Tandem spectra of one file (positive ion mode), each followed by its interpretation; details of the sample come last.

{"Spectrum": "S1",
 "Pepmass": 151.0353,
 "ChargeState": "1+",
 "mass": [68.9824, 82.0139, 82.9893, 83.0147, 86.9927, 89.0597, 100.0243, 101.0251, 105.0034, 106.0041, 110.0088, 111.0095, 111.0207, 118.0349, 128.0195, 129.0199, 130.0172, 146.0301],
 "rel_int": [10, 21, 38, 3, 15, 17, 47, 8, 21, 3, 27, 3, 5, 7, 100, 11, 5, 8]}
Reads as magnesium adduct ion (MgC5H7N2O2+). Elutes at 184 s.

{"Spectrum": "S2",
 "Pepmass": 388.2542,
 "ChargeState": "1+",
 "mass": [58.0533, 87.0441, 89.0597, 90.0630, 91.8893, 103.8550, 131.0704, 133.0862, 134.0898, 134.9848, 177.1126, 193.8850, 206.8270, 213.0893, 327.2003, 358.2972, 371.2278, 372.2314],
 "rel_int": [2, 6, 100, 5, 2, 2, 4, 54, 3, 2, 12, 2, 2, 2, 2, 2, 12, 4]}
Mass differences fit NH3 to 371.2278. [M+NH4]+ of C16H34O9, probably Octaethylene glycol, OCCOCCOCCOCCOCCOCCOCCOCCO. Likely class: Organooxygen compounds. Elutes at 188 s.
Chance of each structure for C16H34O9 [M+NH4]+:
Octaethylene glycol, OCCOCCOCCOCCOCCOCCOCCOCCO (0.89)
none of these (0.11)

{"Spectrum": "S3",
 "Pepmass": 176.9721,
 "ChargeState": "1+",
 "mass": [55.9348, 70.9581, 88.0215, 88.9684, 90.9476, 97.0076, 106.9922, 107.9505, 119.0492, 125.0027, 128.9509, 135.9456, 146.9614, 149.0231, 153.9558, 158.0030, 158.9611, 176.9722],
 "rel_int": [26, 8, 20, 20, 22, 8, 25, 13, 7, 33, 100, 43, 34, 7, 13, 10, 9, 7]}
Likely inorganic or metal-containing ion. Elutes at 173 s.

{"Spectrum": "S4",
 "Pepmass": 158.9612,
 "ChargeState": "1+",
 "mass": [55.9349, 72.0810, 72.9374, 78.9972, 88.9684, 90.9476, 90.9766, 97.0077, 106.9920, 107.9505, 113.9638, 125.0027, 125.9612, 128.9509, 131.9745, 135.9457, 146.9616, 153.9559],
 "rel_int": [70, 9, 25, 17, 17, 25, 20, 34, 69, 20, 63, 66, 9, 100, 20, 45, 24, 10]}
Likely inorganic or metal-containing ion. Elutes at 181 s.

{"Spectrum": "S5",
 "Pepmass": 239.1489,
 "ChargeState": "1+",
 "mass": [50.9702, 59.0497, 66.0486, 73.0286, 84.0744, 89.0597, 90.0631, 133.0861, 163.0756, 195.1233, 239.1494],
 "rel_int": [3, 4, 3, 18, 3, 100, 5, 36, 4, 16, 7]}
[M+H]+ of C10H22O6; best candidate, uncertain: pentaethylene glycol, OCCOCCOCCOCCOCCO. Likely class: Organooxygen compounds. Elutes at 161 s.
Chance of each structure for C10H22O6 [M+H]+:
pentaethylene glycol, OCCOCCOCCOCCOCCO (0.68)
none of these (0.32)

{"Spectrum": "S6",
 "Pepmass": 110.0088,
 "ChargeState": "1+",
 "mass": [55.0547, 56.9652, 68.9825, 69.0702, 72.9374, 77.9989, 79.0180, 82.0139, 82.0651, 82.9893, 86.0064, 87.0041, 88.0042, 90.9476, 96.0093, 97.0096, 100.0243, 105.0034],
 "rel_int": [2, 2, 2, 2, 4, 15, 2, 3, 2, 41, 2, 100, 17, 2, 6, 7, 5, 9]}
Reads as magnesium adduct ion (MgC3H4NO2+). Elutes at 190 s.

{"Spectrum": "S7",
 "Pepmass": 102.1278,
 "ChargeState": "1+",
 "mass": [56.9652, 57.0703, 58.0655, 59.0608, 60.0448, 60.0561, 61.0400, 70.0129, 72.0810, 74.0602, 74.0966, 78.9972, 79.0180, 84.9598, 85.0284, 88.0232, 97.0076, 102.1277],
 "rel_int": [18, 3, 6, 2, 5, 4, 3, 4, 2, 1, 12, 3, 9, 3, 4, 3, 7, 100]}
Mass differences fit C2H4 to 74.0966, C2H7N to 57.0703. Tentative composition C6H16N+. Elutes at 154 s.

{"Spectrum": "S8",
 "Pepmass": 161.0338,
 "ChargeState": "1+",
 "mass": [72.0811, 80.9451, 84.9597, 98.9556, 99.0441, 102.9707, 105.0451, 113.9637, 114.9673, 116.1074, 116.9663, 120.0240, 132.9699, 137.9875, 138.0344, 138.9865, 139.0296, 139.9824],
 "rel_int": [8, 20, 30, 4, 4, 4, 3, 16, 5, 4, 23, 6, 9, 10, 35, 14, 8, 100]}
Likely inorganic or metal-containing ion. Elutes at 185 s.

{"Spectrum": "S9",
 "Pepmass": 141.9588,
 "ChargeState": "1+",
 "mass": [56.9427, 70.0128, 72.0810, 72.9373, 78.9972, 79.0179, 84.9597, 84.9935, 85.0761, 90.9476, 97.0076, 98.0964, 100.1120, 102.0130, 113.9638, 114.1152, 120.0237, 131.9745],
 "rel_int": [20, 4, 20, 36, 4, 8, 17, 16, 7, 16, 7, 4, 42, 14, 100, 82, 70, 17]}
Reads as iron adduct ion (FeC3H4NO2+). Elutes at 184 s.

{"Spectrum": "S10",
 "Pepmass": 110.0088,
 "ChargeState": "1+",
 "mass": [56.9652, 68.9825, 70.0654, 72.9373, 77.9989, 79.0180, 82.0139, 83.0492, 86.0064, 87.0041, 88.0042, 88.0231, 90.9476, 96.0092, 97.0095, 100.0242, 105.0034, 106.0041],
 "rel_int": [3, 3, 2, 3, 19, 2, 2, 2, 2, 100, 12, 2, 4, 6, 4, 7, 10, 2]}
Reads as magnesium adduct ion (MgC3H4NO2+). Elutes at 168 s.

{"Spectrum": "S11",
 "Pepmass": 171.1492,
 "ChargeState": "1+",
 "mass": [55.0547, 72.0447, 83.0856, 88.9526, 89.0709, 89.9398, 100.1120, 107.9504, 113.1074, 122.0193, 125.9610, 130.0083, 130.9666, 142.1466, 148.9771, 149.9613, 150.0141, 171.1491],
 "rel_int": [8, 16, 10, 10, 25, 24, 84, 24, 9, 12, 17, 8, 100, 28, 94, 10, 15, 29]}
C9H19N2O+; most likely C9H18N2O as [M+H]+. No structure assigned. Much of the strong signal is not assigned to this ion. Elutes at 167 s.

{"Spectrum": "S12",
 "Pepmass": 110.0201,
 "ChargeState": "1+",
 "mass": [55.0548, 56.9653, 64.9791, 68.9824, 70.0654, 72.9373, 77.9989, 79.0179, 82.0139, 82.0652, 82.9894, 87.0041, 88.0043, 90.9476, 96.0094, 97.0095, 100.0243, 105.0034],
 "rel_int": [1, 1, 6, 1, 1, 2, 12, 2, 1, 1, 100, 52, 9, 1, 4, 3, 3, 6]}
Reads as magnesium adduct ion (MgC2H4N3O+). A better scan would help confirm this. Elutes at 180 s.

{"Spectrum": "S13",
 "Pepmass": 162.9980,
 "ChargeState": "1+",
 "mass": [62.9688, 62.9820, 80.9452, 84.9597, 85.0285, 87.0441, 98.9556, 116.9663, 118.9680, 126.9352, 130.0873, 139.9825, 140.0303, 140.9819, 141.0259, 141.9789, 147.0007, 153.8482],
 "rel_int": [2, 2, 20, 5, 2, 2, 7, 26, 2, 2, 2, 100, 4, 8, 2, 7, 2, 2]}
Likely inorganic or metal-containing ion. Elutes at 174 s.

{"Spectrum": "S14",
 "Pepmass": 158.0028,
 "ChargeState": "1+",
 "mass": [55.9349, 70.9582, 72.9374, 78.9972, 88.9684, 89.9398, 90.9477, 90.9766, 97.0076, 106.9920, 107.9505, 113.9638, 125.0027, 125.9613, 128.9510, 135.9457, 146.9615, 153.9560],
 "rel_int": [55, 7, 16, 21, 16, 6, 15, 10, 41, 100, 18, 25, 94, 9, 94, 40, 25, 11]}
Likely inorganic or metal-containing ion. A better scan would help confirm this. Elutes at 165 s.

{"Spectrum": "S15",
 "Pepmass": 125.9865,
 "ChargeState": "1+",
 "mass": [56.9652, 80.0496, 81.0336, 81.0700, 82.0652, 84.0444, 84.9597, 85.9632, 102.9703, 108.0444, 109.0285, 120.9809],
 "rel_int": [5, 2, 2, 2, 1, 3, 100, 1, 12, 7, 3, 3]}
Reads as calcium adduct ion (CaC3H4NO2+). Elutes at 172 s.

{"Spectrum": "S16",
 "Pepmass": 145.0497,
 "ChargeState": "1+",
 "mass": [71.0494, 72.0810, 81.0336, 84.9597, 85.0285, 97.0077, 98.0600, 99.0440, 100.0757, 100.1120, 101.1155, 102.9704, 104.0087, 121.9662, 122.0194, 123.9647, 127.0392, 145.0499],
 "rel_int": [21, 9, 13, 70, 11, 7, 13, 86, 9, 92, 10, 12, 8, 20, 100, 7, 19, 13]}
Mass differences fit H2O to 127.0392, CH2O2 to 99.0440, CH2O2 + H2O to 81.0336, C2H2O3 to 71.0494. Composition C6H9O4+; not identified further. Much of the strong signal is not assigned to this ion. Elutes at 152 s.

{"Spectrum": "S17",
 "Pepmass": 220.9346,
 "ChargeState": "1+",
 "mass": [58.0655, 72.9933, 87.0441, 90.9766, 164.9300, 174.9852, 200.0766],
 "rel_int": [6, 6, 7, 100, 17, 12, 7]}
Likely inorganic or metal-containing ion. Elutes at 175 s.

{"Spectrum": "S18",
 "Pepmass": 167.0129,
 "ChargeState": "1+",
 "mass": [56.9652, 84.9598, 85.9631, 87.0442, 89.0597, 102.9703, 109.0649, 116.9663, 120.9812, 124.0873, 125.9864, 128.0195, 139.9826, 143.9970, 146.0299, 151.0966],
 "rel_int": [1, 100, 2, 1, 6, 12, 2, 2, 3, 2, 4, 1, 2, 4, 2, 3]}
Likely inorganic or metal-containing ion. Elutes at 169 s.

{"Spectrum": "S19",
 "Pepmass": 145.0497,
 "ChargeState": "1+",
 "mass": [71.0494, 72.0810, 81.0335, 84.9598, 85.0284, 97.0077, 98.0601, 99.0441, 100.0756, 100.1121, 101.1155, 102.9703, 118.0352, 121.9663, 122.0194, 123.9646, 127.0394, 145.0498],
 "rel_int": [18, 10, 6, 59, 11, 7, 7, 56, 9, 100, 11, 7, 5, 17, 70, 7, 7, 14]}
Mass differences fit CH2O2 to 99.0441, C2H4O2 to 85.0284, C2H2O3 to 71.0494. Composition C6H9O4+; not identified further. Much of the strong signal is not assigned to this ion. Elutes at 172 s.

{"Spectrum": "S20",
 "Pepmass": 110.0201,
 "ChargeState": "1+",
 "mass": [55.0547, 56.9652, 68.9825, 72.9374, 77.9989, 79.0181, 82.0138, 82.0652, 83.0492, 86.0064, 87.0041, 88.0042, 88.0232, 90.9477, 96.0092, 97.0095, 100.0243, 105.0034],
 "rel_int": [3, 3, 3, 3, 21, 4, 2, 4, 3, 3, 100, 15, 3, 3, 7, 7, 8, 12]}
Reads as magnesium adduct ion (MgC2H4N3O+). Elutes at 159 s.

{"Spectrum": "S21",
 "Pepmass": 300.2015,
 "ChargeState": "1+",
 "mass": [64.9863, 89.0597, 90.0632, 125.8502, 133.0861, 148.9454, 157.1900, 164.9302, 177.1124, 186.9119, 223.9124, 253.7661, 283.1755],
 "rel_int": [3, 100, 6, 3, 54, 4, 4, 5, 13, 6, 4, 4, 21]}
Mass differences fit NH3 to 283.1755. [M+NH4]+ of C12H26O7, probably Hexaethylene glycol, OCCOCCOCCOCCOCCOCCO. Likely class: Organooxygen compounds. Elutes at 176 s.
Chance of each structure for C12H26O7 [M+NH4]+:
Hexaethylene glycol, OCCOCCOCCOCCOCCOCCO (0.80)
none of these (0.20)

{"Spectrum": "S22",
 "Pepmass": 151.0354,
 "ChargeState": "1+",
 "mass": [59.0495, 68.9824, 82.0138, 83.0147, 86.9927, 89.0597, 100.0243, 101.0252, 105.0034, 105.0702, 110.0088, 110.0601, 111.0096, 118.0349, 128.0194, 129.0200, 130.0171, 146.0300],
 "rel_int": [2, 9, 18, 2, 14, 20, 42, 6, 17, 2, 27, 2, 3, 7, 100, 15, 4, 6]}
Reads as magnesium adduct ion (MgC5H7N2O2+). Elutes at 161 s.

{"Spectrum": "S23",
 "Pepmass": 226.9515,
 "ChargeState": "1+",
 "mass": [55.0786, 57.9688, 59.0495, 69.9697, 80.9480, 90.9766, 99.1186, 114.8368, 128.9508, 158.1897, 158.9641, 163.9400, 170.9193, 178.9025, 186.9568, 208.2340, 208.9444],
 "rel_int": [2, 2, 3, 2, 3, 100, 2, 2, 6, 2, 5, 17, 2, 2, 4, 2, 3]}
Likely inorganic or metal-containing ion. Elutes at 158 s.

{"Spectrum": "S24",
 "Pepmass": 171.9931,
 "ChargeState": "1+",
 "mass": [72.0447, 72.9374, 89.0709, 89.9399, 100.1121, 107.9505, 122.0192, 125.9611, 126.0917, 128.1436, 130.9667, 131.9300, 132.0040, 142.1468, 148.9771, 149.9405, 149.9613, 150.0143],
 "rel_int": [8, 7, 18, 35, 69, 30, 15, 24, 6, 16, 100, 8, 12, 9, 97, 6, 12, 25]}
Likely inorganic or metal-containing ion. Elutes at 163 s.

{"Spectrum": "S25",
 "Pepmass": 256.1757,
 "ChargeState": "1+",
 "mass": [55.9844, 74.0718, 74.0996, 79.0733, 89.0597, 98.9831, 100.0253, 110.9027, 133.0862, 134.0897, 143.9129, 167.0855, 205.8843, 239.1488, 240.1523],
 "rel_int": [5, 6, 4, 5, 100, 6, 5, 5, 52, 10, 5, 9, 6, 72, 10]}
Mass differences fit NH3 to 239.1488. [M+NH4]+ of C10H22O6; best candidate, uncertain: pentaethylene glycol, OCCOCCOCCOCCOCCO. This ion alone may not settle the call. Elutes at 152 s.

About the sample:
Acquired on: Q Exactive
Study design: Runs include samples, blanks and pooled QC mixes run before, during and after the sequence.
Title: Laboratory UC Berkeley Metabolomics
MassIVE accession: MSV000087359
